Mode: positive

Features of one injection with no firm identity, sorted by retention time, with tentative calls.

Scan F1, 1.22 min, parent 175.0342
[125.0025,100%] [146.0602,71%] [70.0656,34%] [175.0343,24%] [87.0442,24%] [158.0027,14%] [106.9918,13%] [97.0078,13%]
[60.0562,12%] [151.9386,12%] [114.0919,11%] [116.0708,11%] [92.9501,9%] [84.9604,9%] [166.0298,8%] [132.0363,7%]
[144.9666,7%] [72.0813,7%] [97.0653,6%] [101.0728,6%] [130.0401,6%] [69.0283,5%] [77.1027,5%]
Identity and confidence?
Likely inorganic or metal-containing ion. This scan alone may not settle the call.

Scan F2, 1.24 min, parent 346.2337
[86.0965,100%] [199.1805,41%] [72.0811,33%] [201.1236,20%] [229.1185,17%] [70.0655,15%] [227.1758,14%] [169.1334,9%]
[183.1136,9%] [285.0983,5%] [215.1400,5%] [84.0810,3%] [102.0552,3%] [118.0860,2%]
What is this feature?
[M+H]+ of C16H31N3O5; a weak lead is Leu-Thr-Ile, CCC(C)C(NC(=O)C(NC(=O)C(N)CC(C)C)C(C)O)C(=O)O or something close to it. Likely class: Polypeptides.
Annotated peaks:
- 70.0655 C4H8N+
- 72.0811 C4H10N+
- 86.0965 C5H12N+
- 169.1334 C9H17N2O+
- 183.1136 C9H15N2O2+
- 199.1805 C11H23N2O+
- 201.1236 C9H17N2O3+
- 215.1400 C10H19N2O3+
- 227.1758 C12H23N2O2+
- 229.1185 C10H17N2O4+

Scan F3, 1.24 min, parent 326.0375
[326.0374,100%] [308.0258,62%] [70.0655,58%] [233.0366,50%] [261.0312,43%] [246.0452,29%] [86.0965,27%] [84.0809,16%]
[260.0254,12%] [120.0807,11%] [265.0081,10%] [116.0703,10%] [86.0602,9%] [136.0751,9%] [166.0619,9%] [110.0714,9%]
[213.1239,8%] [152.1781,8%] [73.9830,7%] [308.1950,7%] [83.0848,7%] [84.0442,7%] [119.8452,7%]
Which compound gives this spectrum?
[M+H]+ of C11H11N5O3S2, probably Urothion, CSc1c(C(O)CO)sc2nc3nc(N)[nH]c(=O)c3nc12.
Annotated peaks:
- 70.0655 C4H8N+
- 84.0442 C4H6NO+
- 86.0602 C4H8NO+
- 110.0714 C5H8N3+
- 120.0807 C8H10N+
- 136.0751 C8H10NO+
- 166.0619 C7H8N3O2+
- 233.0366 C9H7N5OS+•
- 246.0452 C10H8N5OS+
- 260.0254 C10H6N5O2S+
- 261.0312 C10H7N5O2S+•
- 265.0081 C9H7N5OS2+•
- 308.0258 C11H10N5O2S2+
- 326.0374 C11H12N5O3S2+ precursor
Structure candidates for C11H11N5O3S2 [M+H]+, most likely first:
- Urothion, CSc1c(C(O)CO)sc2nc3nc(N)[nH]c(=O)c3nc12, p=73%
- something else, p=27%

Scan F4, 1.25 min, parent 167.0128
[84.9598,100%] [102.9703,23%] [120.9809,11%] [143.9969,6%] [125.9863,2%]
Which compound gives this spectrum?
Likely inorganic or metal-containing ion.

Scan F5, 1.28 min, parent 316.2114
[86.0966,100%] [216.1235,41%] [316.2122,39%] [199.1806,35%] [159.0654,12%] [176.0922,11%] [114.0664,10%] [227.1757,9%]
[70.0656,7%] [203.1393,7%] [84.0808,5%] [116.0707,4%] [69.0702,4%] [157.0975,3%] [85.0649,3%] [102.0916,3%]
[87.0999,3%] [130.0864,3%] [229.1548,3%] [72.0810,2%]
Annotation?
Tentatively COC(=O)CCC(=O)OCCN1C(C)(C)CC(O)CC1(C)C (C16H29NO5, [M+H]+).
Annotated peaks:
- 70.0656 C4H8N+
- 84.0808 C5H10N+
- 86.0966 C5H12N+
- 159.0654 C7H11O4+
- 176.0922 C7H14NO4+
- 216.1235 C10H18NO4+
- 316.2122 C16H30NO5+ precursor
Structure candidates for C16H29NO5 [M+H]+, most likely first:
- COC(=O)CCC(=O)OCCN1C(C)(C)CC(O)CC1(C)C, p=55%
- C=C(CC(=O)OC)OOCCN1C(C)(C)CC(O)CC1(C)C, p=4%
- something else, p=41%

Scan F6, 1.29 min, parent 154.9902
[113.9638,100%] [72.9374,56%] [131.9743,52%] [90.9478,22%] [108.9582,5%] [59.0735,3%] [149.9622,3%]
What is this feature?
Likely inorganic or metal-containing ion.

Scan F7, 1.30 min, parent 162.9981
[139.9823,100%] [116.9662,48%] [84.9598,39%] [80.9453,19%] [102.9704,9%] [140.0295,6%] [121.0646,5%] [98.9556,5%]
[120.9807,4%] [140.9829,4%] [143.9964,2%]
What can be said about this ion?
Likely inorganic or metal-containing ion. This scan alone may not settle the call.

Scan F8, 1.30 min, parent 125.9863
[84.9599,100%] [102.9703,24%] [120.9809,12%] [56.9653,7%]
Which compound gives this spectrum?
Probably not a sample metabolite as such: calcium adduct ion, CaC3H4NO2+.

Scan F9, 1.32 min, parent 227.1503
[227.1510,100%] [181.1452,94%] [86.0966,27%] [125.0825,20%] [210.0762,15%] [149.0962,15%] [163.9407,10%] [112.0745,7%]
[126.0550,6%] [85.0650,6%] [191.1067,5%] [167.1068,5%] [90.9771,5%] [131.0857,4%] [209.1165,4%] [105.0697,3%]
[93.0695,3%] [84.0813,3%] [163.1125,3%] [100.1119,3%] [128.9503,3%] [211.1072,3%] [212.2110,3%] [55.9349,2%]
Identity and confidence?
Likely formula C10H18N4O2 ([M+H]+, ion C10H19N4O2+).
Annotated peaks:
- 85.0650 C5H9O+
- 86.0966 C5H12N+
- 125.0825 C5H9N4+
- 126.0550 C6H8NO2+
- 181.1452 C9H17N4+
- 227.1510 C10H19N4O2+ precursor

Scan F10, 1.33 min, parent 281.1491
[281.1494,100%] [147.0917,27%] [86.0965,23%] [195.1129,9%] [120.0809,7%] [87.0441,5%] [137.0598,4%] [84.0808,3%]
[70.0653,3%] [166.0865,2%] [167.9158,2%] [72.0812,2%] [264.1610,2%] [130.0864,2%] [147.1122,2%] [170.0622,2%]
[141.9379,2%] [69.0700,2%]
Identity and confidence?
Best ion formula, uncertain: C14H21N2O4+.
Annotated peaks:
- 69.0700 C5H9+
- 70.0653 C4H8N+
- 72.0812 C4H10N+
- 84.0808 C5H10N+
- 86.0965 C5H12N+
- 87.0441 C4H7O2+
- 120.0809 C8H10N+
- 130.0864 C6H12NO2+
- 137.0598 C8H9O2+
- 147.0917 C9H11N2+
- 147.1122 C6H15N2O2+
- 166.0865 C9H12NO2+
- 195.1129 C10H15N2O2+
- 281.1494 C14H21N2O4+ precursor

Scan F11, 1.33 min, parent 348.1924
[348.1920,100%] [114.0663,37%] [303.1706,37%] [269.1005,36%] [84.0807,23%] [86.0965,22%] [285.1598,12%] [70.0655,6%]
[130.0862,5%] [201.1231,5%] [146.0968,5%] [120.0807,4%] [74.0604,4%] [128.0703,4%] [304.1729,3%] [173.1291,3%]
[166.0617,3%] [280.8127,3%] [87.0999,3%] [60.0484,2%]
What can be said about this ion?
Neutral losses: CH3NO to 303.1706. Small ions: 146.0968 C10H12N+, 120.0807 C8H10N+, 86.0965 C5H12N+, 84.0807 C5H10N+, 74.0604 C3H8NO+, 70.0655 C4H8N+. Often a marker: 86.0965 (leucine or isoleucine immonium), 84.0807 (lysine or pipecolate immonium), 70.0655 (proline immonium); isomers are possible.

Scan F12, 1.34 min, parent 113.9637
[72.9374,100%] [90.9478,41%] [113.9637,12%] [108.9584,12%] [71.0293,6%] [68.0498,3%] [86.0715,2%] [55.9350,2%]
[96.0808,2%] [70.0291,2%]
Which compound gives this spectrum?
Probably not a sample metabolite as such: iron adduct ion, FeC2H4NO+.

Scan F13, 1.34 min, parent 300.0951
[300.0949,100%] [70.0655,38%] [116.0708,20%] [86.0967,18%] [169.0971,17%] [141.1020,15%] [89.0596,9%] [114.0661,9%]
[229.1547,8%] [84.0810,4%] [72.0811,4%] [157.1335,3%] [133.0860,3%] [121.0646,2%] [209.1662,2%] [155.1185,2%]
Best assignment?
Small ions: 116.0708 C5H10NO2+, 89.0596 C4H9O2+, 86.0967 C5H12N+, 84.0810 C5H10N+, 72.0811 C4H10N+, 70.0655 C4H8N+. Often a marker: 89.0596 (polyethylene glycol unit), 86.0967 (leucine or isoleucine immonium), 70.0655 (proline immonium); isomers are possible.

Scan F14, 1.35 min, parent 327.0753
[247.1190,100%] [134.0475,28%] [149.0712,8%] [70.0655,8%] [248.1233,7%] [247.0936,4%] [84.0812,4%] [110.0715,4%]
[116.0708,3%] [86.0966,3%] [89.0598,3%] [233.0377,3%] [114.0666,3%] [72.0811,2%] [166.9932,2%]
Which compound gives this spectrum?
Best ion formula, uncertain: C12H15N4O5S+.
Annotated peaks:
- 70.0655 C4H8N+
- 134.0475 C7H6N2O+•
- 149.0712 C8H9N2O+
- 247.1190 C12H15N4O2+

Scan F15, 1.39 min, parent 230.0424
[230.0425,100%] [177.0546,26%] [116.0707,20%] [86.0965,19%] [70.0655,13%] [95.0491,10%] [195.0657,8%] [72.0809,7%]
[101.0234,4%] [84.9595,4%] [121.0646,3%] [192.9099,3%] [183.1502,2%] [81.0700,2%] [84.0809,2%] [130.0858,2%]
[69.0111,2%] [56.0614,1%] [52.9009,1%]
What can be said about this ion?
Ion formula C10H9NNaO4+; adduct and structure open. This ion alone may not settle the call.

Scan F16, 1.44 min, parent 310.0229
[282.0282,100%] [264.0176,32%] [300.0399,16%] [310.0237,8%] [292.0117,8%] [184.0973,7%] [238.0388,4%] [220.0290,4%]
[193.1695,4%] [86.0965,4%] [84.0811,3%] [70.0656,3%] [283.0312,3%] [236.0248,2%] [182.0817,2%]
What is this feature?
Neutral losses: CO to 282.0282, CH2O2 to 264.0176. Formula candidates: C9H12NO9S+ (62% of fragment height).

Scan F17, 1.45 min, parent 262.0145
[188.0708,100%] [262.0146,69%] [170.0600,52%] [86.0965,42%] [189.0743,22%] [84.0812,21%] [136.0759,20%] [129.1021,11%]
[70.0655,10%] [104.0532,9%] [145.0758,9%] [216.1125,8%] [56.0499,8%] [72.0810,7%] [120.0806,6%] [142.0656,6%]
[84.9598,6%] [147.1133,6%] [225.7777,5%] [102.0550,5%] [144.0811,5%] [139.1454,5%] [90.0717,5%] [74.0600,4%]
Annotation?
Small ions: 56.0499 C3H6N+.

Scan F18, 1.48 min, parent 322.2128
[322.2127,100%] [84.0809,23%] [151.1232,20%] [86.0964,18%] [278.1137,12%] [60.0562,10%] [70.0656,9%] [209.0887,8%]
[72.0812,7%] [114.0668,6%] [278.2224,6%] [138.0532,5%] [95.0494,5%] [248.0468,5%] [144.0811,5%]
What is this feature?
Ion formula C17H28N3O3+; adduct and structure open. This scan alone may not settle the call.
Annotated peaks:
- 70.0656 C4H8N+
- 72.0812 C4H10N+
- 84.0809 C5H10N+
- 86.0964 C5H12N+
- 95.0494 C6H7O+
- 114.0668 C4H8N3O+
- 144.0811 C10H10N+
- 151.1232 C9H15N2+
- 278.2224 C16H28N3O+
- 322.2127 C17H28N3O3+ precursor

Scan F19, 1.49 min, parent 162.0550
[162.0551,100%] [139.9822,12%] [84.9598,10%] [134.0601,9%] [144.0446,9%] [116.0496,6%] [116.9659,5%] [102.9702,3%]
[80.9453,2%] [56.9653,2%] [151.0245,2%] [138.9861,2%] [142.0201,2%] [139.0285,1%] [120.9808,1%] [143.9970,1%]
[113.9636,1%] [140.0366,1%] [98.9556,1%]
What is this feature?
Likely formula C9H7NO2 ([M+H]+, ion C9H8NO2+).
